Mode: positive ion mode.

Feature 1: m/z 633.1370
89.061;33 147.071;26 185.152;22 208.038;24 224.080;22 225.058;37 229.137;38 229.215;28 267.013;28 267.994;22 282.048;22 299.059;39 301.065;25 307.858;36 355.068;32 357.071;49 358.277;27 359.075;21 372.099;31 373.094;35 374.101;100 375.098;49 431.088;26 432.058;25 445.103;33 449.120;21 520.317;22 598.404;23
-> Tentative composition C27H30NaO16+. This scan alone may not settle the call. RT = 8.2 min

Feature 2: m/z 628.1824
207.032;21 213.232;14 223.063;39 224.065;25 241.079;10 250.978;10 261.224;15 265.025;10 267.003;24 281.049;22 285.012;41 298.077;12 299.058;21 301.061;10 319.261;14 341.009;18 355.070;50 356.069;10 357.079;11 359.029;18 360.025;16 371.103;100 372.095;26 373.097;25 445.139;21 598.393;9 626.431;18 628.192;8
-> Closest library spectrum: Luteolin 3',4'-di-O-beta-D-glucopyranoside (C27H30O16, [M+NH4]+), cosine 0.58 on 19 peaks; too weak to name it. RT = 8.3 min

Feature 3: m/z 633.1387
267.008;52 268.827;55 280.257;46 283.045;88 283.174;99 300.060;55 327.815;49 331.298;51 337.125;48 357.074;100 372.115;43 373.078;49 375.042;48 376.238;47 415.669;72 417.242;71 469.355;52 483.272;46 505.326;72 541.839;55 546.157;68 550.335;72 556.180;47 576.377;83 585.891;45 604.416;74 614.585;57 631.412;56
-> Tentative composition C27H30NaO16+. This scan alone may not settle the call. RT = 8.3 min

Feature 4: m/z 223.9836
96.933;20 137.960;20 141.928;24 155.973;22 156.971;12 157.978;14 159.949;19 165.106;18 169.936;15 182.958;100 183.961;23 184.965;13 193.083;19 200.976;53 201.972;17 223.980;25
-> Reads as inorganic or metal-containing ion. This scan alone may not settle the call. RT = 8.6 min

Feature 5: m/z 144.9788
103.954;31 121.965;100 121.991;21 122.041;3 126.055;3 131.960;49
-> Reads as inorganic or metal-containing ion. RT = 9.0 min

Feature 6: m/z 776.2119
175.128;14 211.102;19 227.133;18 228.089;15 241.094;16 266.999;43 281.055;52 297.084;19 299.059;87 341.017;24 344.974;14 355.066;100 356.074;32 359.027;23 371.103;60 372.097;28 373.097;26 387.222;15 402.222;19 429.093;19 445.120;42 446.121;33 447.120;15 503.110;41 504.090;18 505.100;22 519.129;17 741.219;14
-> Reads as siloxane background ion. This scan alone may not settle the call. RT = 9.1 min

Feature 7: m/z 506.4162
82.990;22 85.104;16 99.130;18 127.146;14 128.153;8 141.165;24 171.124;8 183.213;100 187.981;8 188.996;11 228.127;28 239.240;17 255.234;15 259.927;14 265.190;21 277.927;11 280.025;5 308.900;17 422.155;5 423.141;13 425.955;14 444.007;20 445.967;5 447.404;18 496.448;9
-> Low-mass fragments fit 141.165 C10H21+, 127.146 C9H19+. RT = 9.6 min

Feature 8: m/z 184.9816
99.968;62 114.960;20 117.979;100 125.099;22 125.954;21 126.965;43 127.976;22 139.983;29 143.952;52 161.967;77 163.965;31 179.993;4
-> Reads as inorganic or metal-containing ion. This scan alone may not settle the call. RT = 9.6 min

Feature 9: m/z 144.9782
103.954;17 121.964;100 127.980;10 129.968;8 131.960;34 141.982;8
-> Reads as inorganic or metal-containing ion. RT = 9.6 min

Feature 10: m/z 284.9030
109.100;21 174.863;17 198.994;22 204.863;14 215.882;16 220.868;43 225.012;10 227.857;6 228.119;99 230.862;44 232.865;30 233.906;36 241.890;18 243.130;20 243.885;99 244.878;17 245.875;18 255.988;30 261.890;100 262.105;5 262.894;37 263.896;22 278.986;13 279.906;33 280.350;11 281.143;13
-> Reads as inorganic or metal-containing ion. This scan alone may not settle the call. RT = 9.6 min

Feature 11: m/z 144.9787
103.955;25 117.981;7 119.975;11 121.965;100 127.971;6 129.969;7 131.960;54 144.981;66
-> Reads as inorganic or metal-containing ion. RT = 9.6 min

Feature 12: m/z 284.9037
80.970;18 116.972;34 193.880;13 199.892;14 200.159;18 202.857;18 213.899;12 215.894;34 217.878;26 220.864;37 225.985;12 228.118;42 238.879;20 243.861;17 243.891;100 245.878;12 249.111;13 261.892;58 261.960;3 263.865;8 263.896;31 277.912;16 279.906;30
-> Reads as inorganic or metal-containing ion. This scan alone may not settle the call. RT = 9.7 min

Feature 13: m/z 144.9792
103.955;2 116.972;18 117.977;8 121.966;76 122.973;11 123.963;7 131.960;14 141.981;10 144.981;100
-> Reads as inorganic or metal-containing ion. RT = 9.7 min

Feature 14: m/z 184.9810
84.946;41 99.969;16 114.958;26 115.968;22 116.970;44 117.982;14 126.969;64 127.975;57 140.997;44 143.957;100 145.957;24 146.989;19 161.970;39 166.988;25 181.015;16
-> Reads as inorganic or metal-containing ion. RT = 9.7 min

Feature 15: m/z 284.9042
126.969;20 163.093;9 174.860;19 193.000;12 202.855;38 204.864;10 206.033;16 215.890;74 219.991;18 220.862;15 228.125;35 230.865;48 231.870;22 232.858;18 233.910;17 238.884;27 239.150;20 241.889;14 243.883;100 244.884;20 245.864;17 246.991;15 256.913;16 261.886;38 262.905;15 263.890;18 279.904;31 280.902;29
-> Reads as inorganic or metal-containing ion. This scan alone may not settle the call. RT = 9.7 min

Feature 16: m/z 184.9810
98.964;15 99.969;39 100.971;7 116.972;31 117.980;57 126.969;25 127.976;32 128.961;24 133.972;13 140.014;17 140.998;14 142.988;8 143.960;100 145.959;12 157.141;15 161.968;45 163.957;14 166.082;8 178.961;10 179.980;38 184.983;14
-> Reads as inorganic or metal-containing ion. RT = 9.7 min

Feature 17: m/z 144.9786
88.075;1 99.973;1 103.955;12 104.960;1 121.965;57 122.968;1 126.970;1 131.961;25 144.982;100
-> Reads as inorganic or metal-containing ion. RT = 9.9 min

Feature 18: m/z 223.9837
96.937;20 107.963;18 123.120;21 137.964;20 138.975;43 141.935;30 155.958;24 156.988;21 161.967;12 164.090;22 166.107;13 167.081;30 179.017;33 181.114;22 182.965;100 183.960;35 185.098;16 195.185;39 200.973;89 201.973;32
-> Reads as inorganic or metal-containing ion. This scan alone may not settle the call. RT = 9.9 min

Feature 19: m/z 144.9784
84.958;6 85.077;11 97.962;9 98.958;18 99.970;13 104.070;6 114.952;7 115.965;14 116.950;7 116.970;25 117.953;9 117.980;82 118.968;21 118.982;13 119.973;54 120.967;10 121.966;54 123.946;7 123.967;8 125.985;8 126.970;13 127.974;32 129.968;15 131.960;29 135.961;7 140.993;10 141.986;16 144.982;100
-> Reads as inorganic or metal-containing ion. This scan alone may not settle the call. RT = 10.0 min

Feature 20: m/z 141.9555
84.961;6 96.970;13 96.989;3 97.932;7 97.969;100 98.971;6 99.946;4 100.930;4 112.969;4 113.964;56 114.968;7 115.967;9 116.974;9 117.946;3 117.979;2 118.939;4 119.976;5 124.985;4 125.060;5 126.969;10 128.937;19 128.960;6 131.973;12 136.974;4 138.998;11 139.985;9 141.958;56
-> Reads as inorganic or metal-containing ion. RT = 10.0 min

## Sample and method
Species: Homo sapiens
Instrument: maXis
Preparation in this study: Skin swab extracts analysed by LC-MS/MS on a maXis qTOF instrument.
Material: skin swab extract
Dataset: skin swabs
Tags: skin swabs, lesions
